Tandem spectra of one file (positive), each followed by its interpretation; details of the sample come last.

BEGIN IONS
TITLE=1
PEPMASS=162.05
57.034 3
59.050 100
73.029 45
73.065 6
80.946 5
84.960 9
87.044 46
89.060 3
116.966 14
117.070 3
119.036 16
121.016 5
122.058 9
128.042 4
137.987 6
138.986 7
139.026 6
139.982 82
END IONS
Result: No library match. No confident formula. Retention time: 627 s.

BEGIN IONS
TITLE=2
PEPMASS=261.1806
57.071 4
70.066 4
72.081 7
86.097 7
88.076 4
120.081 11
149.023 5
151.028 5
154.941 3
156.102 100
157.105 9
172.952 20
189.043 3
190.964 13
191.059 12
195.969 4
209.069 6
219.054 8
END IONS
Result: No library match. No confident formula. Fragments with one fitting formula: 86.097 C5H12N+, 72.081 C4H10N+. Retention time: 627 s.

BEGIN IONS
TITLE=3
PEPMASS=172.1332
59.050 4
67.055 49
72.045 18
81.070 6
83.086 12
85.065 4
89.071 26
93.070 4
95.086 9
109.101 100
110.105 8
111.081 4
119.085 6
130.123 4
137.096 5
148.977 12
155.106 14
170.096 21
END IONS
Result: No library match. No confident formula. Fragments with one fitting formula: 109.101 C8H13+, 95.086 C7H11+, 83.086 C6H11+, 81.070 C6H9+, 72.045 C3H6NO+, 67.055 C5H7+. Retention time: 631 s.

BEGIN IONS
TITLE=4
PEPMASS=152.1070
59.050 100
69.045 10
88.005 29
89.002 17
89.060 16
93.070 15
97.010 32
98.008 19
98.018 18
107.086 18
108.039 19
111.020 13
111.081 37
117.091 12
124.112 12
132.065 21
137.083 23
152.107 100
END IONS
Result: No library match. No confident formula. Fragments with one fitting formula: 124.112 C8H14N+, 111.081 C7H11O+, 107.086 C8H11+, 93.070 C7H9+, 59.050 C3H7O+. Retention time: 633 s.

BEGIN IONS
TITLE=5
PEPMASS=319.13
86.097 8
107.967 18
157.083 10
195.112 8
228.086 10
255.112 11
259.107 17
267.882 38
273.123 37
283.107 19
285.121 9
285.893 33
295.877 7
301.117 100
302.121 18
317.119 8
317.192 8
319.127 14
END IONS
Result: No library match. No confident formula. Fragments with one fitting formula: 86.097 C5H12N+. Retention time: 633 s.

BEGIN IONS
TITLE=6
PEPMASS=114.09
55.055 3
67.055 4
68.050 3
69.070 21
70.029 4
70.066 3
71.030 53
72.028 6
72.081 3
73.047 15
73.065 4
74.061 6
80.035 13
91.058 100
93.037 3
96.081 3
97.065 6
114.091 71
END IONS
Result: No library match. No confident formula. Fragments with one fitting formula: 97.065 C6H9O+, 74.061 C3H8NO+, 69.070 C5H9+. Retention time: 634 s.

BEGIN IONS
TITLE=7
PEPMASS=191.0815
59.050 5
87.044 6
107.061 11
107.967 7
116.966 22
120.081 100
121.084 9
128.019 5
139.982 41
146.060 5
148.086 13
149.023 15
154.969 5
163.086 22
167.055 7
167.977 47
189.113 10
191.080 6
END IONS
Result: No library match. No confident formula. Fragments with one fitting formula: 146.060 C9H8NO+, 120.081 C8H10N+, 107.061 C6H7N2+, 87.044 C4H7O2+. Retention time: 635 s.

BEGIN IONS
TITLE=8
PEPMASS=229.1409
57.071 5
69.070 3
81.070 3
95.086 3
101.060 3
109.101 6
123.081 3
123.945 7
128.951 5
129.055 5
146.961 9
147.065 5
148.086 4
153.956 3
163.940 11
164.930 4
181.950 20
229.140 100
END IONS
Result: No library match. No confident formula. Retention time: 637 s.

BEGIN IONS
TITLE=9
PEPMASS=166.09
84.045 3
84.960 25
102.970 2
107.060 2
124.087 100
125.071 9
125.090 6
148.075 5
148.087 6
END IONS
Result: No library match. No confident formula. Retention time: 637 s.

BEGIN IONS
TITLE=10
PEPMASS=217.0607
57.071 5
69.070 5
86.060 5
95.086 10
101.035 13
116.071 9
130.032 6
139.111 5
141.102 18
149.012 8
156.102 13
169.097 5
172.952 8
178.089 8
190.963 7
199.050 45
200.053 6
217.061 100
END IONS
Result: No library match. No confident formula. Fragments with one fitting formula: 69.070 C5H9+. Retention time: 639 s.

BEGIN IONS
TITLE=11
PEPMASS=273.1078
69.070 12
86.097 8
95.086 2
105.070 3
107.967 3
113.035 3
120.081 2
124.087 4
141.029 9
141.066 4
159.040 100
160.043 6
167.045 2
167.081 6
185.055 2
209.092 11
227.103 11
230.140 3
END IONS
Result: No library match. No confident formula. Fragments with one fitting formula: 167.081 C8H11N2O2+, 86.097 C5H12N+, 69.070 C5H9+. Retention time: 639 s.

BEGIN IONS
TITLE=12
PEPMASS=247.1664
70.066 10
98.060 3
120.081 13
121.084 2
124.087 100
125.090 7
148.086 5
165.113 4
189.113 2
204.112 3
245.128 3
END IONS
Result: Possibly a dimer of the ion at 124.087. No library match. No confident formula. Fragments with one fitting formula: 124.087 C6H10N3+, 70.066 C4H8N+. Retention time: 641 s.

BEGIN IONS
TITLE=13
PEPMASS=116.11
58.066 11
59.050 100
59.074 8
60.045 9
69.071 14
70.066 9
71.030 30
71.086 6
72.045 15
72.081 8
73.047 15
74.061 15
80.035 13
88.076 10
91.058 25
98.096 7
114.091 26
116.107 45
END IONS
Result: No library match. No confident formula. Retention time: 641 s.

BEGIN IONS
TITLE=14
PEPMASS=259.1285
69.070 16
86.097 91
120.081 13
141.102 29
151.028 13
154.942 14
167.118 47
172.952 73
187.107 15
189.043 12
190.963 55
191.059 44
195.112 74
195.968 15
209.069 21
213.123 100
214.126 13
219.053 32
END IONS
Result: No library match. No confident formula. Fragments with one fitting formula: 120.081 C8H10N+, 86.097 C5H12N+, 69.070 C5H9+. Retention time: 644 s.

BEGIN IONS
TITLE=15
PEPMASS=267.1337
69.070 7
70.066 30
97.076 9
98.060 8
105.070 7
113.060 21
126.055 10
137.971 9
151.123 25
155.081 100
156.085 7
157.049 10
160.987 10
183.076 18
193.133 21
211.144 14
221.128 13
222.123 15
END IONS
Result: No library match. No confident formula. Fragments with one fitting formula: 126.055 C6H8NO2+, 113.060 C6H9O2+, 105.070 C8H9+, 98.060 C5H8NO+, 97.076 C5H9N2+, 70.066 C4H8N+, 69.070 C5H9+. Retention time: 645 s.

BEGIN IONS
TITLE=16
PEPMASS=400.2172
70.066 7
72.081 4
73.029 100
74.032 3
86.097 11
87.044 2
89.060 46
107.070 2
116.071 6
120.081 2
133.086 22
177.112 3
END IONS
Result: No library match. No confident formula. Fragments with one fitting formula: 133.086 C6H13O3+, 116.071 C5H10NO2+, 89.060 C4H9O2+, 86.097 C5H12N+, 73.029 C3H5O2+, 70.066 C4H8N+. Retention time: 646 s.

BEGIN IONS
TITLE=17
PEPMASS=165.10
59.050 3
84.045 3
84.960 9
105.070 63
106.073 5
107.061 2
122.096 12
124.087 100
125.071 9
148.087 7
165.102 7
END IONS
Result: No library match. No confident formula. Fragments with one fitting formula: 124.087 C6H10N3+. Retention time: 648 s.

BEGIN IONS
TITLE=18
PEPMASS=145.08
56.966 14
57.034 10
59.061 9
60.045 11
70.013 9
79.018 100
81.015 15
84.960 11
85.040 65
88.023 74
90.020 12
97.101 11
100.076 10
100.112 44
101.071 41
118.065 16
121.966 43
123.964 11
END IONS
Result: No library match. No confident formula. Fragments with one fitting formula: 97.101 C7H13+, 59.061 C2H7N2+. Retention time: 648 s.

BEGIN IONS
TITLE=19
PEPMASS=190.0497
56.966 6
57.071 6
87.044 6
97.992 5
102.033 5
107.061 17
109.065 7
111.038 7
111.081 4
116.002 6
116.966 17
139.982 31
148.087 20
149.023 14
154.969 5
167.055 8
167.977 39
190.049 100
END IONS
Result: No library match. No confident formula. Fragments with one fitting formula: 111.081 C7H11O+, 87.044 C4H7O2+. Retention time: 649 s.

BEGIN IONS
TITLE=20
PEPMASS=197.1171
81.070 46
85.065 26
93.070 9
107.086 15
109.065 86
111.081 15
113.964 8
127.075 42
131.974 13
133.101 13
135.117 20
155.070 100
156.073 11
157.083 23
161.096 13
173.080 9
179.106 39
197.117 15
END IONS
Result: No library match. No confident formula. Fragments with one fitting formula: 133.101 C10H13+, 127.075 C7H11O2+, 111.081 C7H11O+, 109.065 C7H9O+, 107.086 C8H11+, 93.070 C7H9+, 85.065 C5H9O+, 81.070 C6H9+. Retention time: 650 s.

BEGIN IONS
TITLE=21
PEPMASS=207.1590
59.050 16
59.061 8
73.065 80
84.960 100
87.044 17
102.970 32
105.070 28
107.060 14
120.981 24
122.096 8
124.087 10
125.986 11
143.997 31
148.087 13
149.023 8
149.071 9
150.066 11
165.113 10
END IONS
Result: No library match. No confident formula. Fragments with one fitting formula: 124.087 C6H10N3+, 122.096 C8H12N+, 107.060 C6H7N2+, 73.065 C4H9O+, 59.061 C2H7N2+, 59.050 C3H7O+. Retention time: 651 s.

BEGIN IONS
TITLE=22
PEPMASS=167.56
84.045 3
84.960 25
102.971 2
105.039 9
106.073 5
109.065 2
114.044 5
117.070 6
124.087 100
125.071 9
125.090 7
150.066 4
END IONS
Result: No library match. No confident formula. Retention time: 651 s.

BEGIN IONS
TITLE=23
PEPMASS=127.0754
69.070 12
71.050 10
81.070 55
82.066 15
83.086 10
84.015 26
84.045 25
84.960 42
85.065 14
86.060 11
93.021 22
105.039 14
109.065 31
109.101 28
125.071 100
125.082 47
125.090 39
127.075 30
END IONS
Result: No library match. No confident formula. Fragments with one fitting formula: 109.065 C7H9O+, 86.060 C4H8NO+, 85.065 C5H9O+, 84.045 C4H6NO+, 83.086 C6H11+, 82.066 C5H8N+, 81.070 C6H9+, 71.050 C4H7O+, 69.070 C5H9+. Retention time: 651 s.

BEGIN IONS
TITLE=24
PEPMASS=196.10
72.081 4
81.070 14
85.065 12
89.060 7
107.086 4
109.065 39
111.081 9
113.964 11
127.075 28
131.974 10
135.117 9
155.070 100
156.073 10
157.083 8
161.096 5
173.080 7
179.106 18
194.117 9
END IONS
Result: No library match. No confident formula. Fragments with one fitting formula: 89.060 C4H9O2+. Retention time: 651 s.

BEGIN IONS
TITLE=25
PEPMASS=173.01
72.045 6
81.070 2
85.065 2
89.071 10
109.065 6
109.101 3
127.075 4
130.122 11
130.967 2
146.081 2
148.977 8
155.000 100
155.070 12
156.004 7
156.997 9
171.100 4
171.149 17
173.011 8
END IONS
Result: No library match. No confident formula. Fragments with one fitting formula: 72.045 C3H6NO+. Retention time: 651 s.

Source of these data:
Source: Nostoc punctiforme
Instrument: Q Exactive
Preparation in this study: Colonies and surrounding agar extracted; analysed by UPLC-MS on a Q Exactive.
This injection: extract: colony and surrounding agar; medium: BG11 agar (with nitrogen); genotype: pks2 knockout; strain: ATCC 29133 (PCC 73102)
Study: Nostoc punctiforme ATCC 29133
Accession: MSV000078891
